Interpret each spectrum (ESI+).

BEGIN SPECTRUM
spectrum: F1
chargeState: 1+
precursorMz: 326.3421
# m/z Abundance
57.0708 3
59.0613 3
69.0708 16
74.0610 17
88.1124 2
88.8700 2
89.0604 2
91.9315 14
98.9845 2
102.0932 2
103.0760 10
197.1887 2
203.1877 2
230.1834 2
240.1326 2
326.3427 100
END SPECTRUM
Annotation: C21H44NO+; most likely C21H43NO as [M+H]+. No structure assigned. (p = 0.72). tR 9.1 min.
Ranked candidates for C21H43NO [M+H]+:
N-octadecylpropanamide, CCCCCCCCCCCCCCCCCCNC(=O)CC, p=7%
2-[[(Z)-nonadec-10-enyl]amino]ethanol, CCCCCCCCC=CCCCCCCCCCNCCO, p=5%
henicosanamide, CCCCCCCCCCCCCCCCCCCCC(N)=O, p=3%
none of these, p=85%
Annotated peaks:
326.3427 precursor
102.0932 C5H12NO+
88.1124 C5H14N+
74.0610 C3H8NO+
69.0708 C5H9+
57.0708 C4H9+

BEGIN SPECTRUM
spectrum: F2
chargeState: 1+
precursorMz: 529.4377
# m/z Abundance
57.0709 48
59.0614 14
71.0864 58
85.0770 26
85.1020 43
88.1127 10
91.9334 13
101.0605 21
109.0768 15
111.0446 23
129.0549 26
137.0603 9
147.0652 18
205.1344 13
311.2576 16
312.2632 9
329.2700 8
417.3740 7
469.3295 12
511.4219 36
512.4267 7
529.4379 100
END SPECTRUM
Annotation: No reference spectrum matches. Candidate ion formulas, none certain: C33H57N2O3+ (66% of fragment height). By mass alone: 109.0768 C6H9N2+, 88.1127 C5H14N+, 85.1020 C6H13+, 85.0770 C4H9N2+, 71.0864 C5H11+, 59.0614 C2H7N2+, 57.0709 C4H9+. tR 9.2 min.

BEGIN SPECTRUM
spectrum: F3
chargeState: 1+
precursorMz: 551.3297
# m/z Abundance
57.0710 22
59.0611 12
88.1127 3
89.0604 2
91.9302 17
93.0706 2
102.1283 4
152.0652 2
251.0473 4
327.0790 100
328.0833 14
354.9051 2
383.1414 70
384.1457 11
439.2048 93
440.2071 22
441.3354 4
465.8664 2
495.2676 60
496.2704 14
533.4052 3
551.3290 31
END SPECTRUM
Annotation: Tentatively bis(2,4-ditert-butylphenyl) phenyl phosphate, CC(C)(C)c1ccc(OP(=O)(Oc2ccccc2)Oc2ccc(C(C)(C)C)cc2C(C)(C)C)c(C(C)(C)C)c1 (C34H47O4P, [M+H]+). Likely class: Organic phosphoric acids and derivatives. (p = 0.68). tR 9.2 min.
Ranked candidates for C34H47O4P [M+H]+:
bis(2,4-ditert-butylphenyl) phenyl phosphate, CC(C)(C)c1ccc(OP(=O)(Oc2ccccc2)Oc2ccc(C(C)(C)C)cc2C(C)(C)C)c(C(C)(C)C)c1, p=68%
none of these, p=32%
Annotated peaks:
551.3290 precursor
495.2676 C30H40O4P+
439.2048 C26H32O4P+
383.1414 C22H24O4P+
327.0790 C18H16O4P+
57.0710 C4H9+

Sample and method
Sample origin: Homo sapiens
MS platform: Q-Exactive
Preparation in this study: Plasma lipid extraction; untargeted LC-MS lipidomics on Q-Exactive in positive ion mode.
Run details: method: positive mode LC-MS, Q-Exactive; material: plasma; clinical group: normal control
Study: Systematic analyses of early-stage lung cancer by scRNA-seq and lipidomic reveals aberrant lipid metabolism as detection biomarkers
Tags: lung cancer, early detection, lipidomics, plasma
